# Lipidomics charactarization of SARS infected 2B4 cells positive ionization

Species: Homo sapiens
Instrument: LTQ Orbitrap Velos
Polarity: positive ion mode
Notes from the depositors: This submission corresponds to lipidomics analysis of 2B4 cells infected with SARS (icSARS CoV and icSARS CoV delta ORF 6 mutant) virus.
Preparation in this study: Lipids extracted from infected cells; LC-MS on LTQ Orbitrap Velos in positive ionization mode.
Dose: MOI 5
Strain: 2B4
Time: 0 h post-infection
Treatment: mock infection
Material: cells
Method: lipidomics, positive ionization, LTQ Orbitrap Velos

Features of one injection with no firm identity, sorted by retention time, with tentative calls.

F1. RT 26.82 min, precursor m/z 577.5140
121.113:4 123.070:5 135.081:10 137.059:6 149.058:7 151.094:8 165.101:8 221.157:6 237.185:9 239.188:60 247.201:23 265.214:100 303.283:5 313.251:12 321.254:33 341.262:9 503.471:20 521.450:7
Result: Best ion formula, uncertain: C37H69O4+. This scan alone may not settle the call.

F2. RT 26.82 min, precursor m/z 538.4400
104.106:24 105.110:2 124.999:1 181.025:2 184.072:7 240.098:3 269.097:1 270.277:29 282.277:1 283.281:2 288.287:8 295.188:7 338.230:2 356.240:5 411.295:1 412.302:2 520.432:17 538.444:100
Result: Best ion formula, uncertain: C32H60NO5+. This scan alone may not settle the call. Confidence 0.73.
Peak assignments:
104.106 C5H14NO+
184.072 C9H12O4+•
270.277 C17H36NO+
282.277 C18H36NO+
288.287 C17H38NO2+
295.188 C17H27O4+
338.230 C19H32NO4+
356.240 C19H34NO5+
412.302 C23H42NO5+
520.432 C32H58NO4+
538.444 precursor

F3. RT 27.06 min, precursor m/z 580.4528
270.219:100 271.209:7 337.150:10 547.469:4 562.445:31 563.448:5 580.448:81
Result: Candidate ion formulas, none certain: C34H62NO6+ (score 0.94, explains 59%). Top candidate: [M+H]+ of C34H61NO6. If C34H62NO6+: fragments: 562.445 C34H60NO5+, 270.219 C19H28N+. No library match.

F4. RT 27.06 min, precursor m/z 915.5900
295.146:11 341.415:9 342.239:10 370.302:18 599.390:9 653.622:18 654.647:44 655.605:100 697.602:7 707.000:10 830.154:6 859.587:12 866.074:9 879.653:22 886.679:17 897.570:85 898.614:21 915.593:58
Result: Best ion formula, uncertain: C49H88O13P+. This scan alone may not settle the call.

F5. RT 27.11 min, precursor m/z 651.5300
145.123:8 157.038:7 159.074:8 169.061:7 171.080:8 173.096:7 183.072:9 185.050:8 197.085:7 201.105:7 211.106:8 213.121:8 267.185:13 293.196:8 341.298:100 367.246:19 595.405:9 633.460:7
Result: The ion is C43H71O4+. This scan alone may not settle the call. Much of the strong signal is not assigned to this ion.

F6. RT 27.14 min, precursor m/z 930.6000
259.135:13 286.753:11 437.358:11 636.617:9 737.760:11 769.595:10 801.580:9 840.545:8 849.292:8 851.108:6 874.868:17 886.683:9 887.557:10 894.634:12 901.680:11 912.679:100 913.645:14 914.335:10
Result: Best ion formula, uncertain: C49H89NO13P+. Much of the strong signal is not assigned to this ion.

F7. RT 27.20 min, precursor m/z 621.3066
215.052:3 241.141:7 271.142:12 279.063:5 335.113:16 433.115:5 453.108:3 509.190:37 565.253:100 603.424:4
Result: The ion is C33H51O7P2+. This scan alone may not settle the call.

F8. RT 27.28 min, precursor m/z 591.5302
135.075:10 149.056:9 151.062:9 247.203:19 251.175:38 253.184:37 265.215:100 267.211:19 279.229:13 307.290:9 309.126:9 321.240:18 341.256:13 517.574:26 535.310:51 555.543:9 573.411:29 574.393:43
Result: The ion is C38H71O4+.

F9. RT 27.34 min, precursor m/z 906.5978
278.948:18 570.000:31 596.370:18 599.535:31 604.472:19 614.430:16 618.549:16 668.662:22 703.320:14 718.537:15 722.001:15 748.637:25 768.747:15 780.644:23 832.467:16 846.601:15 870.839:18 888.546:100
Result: Best ion formula, uncertain: C47H89NO13P+. This ion alone may not settle the call.

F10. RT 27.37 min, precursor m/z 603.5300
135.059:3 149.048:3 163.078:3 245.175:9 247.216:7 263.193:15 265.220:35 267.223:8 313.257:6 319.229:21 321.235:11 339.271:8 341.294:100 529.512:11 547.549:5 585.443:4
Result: Best ion formula, uncertain: C39H71O4+. This scan alone may not settle the call. Much of the strong signal is not assigned to this ion.

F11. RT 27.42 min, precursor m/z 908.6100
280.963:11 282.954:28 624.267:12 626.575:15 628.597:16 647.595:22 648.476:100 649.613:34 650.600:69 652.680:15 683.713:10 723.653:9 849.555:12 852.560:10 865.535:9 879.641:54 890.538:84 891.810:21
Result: Best ion formula, uncertain: C47H91NO13P+. This ion alone may not settle the call.

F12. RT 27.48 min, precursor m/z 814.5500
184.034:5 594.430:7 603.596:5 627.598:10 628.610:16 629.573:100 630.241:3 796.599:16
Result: Likely the lipid PS 36:0 (C42H82NO10P, [M+Na]+). This ion alone may not settle the call. Confidence 0.82.
Peak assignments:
627.598 C41H80NaO2+

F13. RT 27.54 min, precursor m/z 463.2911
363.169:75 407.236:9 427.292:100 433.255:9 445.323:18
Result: Candidate ion formulas, none certain: C29H39N2O3+ (score 0.18, explains 52%). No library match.

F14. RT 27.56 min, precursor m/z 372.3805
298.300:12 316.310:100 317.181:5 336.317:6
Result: The ion is C23H50NO2+. This scan alone may not settle the call. Much of the strong signal is not assigned to this ion.

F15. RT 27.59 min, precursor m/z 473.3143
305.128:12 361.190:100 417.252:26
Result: Best ion formula, uncertain: C29H46O3P+. Confidence 0.72.
Peak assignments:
305.128 C17H22O3P+
361.190 C21H30O3P+
417.252 C25H38O3P+
Possible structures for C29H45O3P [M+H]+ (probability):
CC(C)(C)c1ccc(OP(C)(=O)Oc2ccc(C(C)(C)C)cc2C(C)(C)C)c(C(C)(C)C)c1 (0.30)
bis(2,4-ditert-butylphenyl) methyl phosphite, COP(Oc1ccc(C(C)(C)C)cc1C(C)(C)C)Oc1ccc(C(C)(C)C)cc1C(C)(C)C (0.11)
Cc1cc(C(C)(C)C)c(OP(O)Oc2ccc(C(C)(C)C)cc2C(C)(C)C)c(C(C)(C)C)c1 (0.04)
Cc1cc(C(C)(C)C)cc(C(C)(C)C)c1OP(O)Oc1ccc(C(C)(C)C)cc1C(C)(C)C (0.03)
other (0.52)

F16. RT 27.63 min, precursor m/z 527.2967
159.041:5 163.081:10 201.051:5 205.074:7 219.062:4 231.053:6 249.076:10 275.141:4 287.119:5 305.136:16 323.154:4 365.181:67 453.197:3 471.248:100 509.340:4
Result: Best ion formula, uncertain: C31H43O7+. This scan alone may not settle the call. Much of the strong signal is not assigned to this ion.

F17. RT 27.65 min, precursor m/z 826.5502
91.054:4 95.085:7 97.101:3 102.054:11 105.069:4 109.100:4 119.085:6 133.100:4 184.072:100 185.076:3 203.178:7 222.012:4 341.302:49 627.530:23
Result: Ion C45H81NO10P+, likely [M+H]+ of C45H80NO10P; structure open. This scan alone may not settle the call. Confidence 0.87.
Peak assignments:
91.054 C7H7+
95.085 C7H11+
102.054 C4H8NO2+
109.100 C8H13+
119.085 C9H11+
184.072 C5H15NO4P+
203.178 C15H23+
341.302 C21H41O3+
627.530 C41H71O4+
Possible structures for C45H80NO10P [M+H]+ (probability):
CCCCCC=CCC=CCC=CCC=CCCCC(=O)OC(COC(=O)CCCCCCCCCCCCCCCCC)COP(=O)(O)OCCNCC(=O)O (0.20)
other (0.80)

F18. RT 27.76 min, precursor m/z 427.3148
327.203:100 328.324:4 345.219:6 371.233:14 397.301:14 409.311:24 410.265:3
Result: Candidate ion formulas, none certain: C23H43N2O5+ (score 0.08, explains 40%). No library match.

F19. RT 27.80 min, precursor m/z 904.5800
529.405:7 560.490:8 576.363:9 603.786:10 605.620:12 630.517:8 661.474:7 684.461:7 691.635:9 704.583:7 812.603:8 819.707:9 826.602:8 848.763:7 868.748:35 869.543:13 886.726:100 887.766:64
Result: Best ion formula, uncertain: C47H87NO13P+. This scan alone may not settle the call. Much of the strong signal is not assigned to this ion.

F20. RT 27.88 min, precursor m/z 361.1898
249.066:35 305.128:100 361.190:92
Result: Best ion formula, uncertain: C21H30O3P+. Confidence 0.63.
Peak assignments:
249.066 C13H14O3P+
305.128 C17H22O3P+
361.190 precursor
Possible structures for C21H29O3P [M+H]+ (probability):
CC(C)(C)c1ccc(OP(C)(=O)Oc2ccc(C(C)(C)C)cc2)cc1 (0.19)
CC(C)(C)c1ccccc1OP(C)(=O)Oc1ccccc1C(C)(C)C (in silico) (0.03)
other (0.78)

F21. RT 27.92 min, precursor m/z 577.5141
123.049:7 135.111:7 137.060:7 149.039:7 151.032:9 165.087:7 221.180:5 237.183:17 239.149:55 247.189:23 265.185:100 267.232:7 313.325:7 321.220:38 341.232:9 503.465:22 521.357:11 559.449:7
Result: The ion is C37H69O4+. This scan alone may not settle the call.

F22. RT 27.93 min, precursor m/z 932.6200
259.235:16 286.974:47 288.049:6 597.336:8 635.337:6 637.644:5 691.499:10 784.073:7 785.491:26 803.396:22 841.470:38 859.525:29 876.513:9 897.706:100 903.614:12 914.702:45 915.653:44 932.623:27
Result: Best ion formula, uncertain: C49H91NO13P+. This scan alone may not settle the call. Much of the strong signal is not assigned to this ion.

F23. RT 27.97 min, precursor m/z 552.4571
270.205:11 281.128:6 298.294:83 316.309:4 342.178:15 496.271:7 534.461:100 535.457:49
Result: Best ion formula, uncertain: C33H62NO5+. This scan alone may not settle the call.

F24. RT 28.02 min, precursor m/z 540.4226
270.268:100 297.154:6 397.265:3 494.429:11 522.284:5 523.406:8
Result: Best ion formula, uncertain: C31H58NO6+. This scan alone may not settle the call. Much of the strong signal is not assigned to this ion.

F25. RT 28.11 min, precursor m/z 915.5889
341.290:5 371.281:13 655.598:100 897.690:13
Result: Likely the lipid PI 40:4 (C49H87O13P, [M+H]+). This scan alone may not settle the call. Confidence 0.71.
Peak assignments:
655.598 C44H79O3+
